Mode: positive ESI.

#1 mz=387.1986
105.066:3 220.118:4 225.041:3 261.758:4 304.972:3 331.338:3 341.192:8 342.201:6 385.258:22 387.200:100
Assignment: Neutral losses: CH2O2 to 341.192. Fragments with one fitting formula: 105.066 C3H9N2O2+. No confident formula. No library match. RT = 566 s

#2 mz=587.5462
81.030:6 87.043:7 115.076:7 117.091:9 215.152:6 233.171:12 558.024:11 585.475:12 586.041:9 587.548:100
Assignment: Tentative composition C36H72N2NaO2+. Another ion of the same compound would help confirm this. RT = 533 s

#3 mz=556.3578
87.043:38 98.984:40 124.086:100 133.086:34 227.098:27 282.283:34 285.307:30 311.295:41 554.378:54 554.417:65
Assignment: Fragments with one fitting formula: 133.086 C6H13O3+, 124.086 C6H10N3+, 87.043 C4H7O2+. No confident formula. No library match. RT = 560 s

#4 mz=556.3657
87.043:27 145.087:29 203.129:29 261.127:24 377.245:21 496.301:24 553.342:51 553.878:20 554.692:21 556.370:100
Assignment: Fragments with one fitting formula: 87.043 C4H7O2+. No confident formula. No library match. RT = 603 s

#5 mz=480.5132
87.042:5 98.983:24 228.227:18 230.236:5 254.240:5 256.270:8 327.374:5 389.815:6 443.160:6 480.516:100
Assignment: Tentative composition C32H66NO+. This scan alone may not settle the call. RT = 564 s

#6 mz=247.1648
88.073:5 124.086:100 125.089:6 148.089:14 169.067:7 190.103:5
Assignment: Tentative composition C12H19N6+. This scan alone may not settle the call. RT = 575 s

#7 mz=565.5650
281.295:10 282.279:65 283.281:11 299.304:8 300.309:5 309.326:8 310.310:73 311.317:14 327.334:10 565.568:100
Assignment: Likely N-[2-(hexadecanoylamino)ethyl]octadecanamide, CCCCCCCCCCCCCCCCCC(=O)NCCNC(=O)CCCCCCCCCCCCCCC or a close isomer (C36H72N2O2, [M+H]+). Estimated probability 0.72. RT = 531 s.
Ranked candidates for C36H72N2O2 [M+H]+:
  N-[2-(hexadecanoylamino)ethyl]octadecanamide, CCCCCCCCCCCCCCCCCC(=O)NCCNC(=O)CCCCCCCCCCCCCCC: 0.72
  something else: 0.28
Peaks:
  565.568 precursor
  327.334 C20H43N2O+
  310.310 C20H40NO+
  309.326 C20H41N2+
  299.304 C18H39N2O+
  282.279 C18H36NO+
  281.295 C18H37N2+

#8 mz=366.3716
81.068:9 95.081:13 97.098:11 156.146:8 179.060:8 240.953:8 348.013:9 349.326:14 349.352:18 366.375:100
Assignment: No confident formula. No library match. RT = 534 s

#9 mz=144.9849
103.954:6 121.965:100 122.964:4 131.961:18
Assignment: Probably not a sample metabolite as such: chromium adduct ion, CrC2H7NO3+. Estimated probability 0.86. RT = 583 s

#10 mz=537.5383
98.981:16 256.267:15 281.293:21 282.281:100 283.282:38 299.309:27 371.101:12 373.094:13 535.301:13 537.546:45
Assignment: Tentative composition C34H69N2O2+. This scan alone may not settle the call. RT = 550 s

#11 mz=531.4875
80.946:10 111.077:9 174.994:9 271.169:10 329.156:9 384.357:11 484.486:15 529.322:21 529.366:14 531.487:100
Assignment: Tentative composition C32H64N2NaO2+. Another ion of the same compound would help confirm this. RT = 579 s

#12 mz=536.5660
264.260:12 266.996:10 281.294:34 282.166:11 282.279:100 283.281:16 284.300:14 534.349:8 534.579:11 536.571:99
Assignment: No confident formula. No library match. RT = 560 s

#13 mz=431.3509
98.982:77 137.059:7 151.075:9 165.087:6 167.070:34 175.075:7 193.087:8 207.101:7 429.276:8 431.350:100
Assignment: Tentative composition C28H47O3+. RT = 548 s

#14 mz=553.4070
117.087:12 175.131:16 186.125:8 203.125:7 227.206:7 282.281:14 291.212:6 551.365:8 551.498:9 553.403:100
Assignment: Tentative composition C30H58NaO7+. This scan alone may not settle the call. RT = 525 s

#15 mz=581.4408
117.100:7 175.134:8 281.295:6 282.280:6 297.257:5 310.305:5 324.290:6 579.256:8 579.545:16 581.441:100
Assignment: Tentative composition C32H62NaO7+. Another ion of the same compound would help confirm this. RT = 551 s

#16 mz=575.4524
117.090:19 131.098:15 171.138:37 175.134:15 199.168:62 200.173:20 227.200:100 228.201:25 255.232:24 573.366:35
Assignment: Tentative composition C32H63O8+. Estimated probability 0.50. RT = 521 s.
Peaks:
  255.232 C16H31O2+
  227.200 C14H27O2+
  199.168 C12H23O2+
  171.138 C10H19O2+

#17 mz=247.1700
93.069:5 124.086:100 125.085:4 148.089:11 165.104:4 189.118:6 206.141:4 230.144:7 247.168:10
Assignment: Composition C16H23O2+; not identified further. This scan alone may not settle the call. Some main peaks are unassigned, so the spectrum may be mixed. RT = 585 s

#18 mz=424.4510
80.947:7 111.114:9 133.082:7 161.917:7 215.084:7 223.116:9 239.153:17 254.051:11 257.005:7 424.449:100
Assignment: Tentative composition C28H58NO+. This scan alone may not settle the call. RT = 597 s

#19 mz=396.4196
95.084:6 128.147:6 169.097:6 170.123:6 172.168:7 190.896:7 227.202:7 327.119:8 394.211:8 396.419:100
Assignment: Tentative composition C26H54NO+. This scan alone may not settle the call. RT = 562 s

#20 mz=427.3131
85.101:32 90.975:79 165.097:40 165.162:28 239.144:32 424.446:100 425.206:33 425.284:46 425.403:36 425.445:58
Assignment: Fragments with one fitting formula: 85.101 C6H13+. No confident formula. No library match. RT = 596 s

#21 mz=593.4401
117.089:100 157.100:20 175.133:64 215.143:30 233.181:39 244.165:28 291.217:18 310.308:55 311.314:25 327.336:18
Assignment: Tentative composition C30H61N2O9+. This scan alone may not settle the call. RT = 553 s

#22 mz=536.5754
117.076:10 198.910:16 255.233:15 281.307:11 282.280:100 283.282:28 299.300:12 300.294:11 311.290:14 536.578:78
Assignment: Tentative composition C36H74NO+. Estimated probability 0.81. RT = 557 s.
Ranked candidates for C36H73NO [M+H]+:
  N-octadecyloctadecan-1-imine oxide, CCCCCCCCCCCCCCCCCC=[N+]([O-])CCCCCCCCCCCCCCCCCC: 0.14
  N-octadecyloctadecanamide, CCCCCCCCCCCCCCCCCCNC(=O)CCCCCCCCCCCCCCCCC: 0.08
  16-methyl-N-(16-methylheptadecyl)heptadecanamide, CC(C)CCCCCCCCCCCCCCCNC(=O)CCCCCCCCCCCCCCC(C)C: 0.03
  something else: 0.75
Peaks:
  536.578 precursor
  282.280 C18H36NO+

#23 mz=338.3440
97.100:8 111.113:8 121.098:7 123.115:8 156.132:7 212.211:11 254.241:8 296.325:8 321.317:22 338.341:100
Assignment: Neutral losses: NH3 to 321.317. Fragments with one fitting formula: 97.100 C7H13+. No confident formula. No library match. RT = 545 s

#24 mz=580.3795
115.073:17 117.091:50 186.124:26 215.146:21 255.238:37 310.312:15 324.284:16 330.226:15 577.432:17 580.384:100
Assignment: Fragments with one fitting formula: 117.091 C6H13O2+. No confident formula. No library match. RT = 543 s

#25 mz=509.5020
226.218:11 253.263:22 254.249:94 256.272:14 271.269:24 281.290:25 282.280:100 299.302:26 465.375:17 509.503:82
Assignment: Tentative composition C32H65N2O2+. This scan alone may not settle the call. RT = 578 s

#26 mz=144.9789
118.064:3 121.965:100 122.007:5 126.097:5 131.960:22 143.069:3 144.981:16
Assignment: Likely inorganic or metal-containing ion. This scan alone may not settle the call. Estimated probability 0.73. RT = 587 s

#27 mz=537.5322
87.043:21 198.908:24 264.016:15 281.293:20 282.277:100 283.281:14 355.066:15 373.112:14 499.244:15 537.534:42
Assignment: Tentative composition C34H69N2O2+. This scan alone may not settle the call. RT = 542 s

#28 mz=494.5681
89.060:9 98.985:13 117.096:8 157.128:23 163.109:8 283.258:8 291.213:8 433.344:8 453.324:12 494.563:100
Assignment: Tentative composition C34H72N+. This scan alone may not settle the call. RT = 526 s

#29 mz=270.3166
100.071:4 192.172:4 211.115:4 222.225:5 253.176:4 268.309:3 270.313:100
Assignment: Tentative composition C18H40N+. This scan alone may not settle the call. RT = 569 s

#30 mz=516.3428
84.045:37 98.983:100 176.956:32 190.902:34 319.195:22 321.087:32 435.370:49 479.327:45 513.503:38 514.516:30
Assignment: Fragments with one fitting formula: 84.045 C4H6NO+. No confident formula. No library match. RT = 574 s

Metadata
Species: Homo sapiens
Mass spectrometer: maXis impact HD
Preparation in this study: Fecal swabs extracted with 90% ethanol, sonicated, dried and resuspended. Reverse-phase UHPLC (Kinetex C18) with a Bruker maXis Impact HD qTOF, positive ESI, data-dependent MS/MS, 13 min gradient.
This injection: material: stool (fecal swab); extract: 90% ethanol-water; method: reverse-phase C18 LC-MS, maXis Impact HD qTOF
Dataset: American Gut Phase 1 - Metabolomics
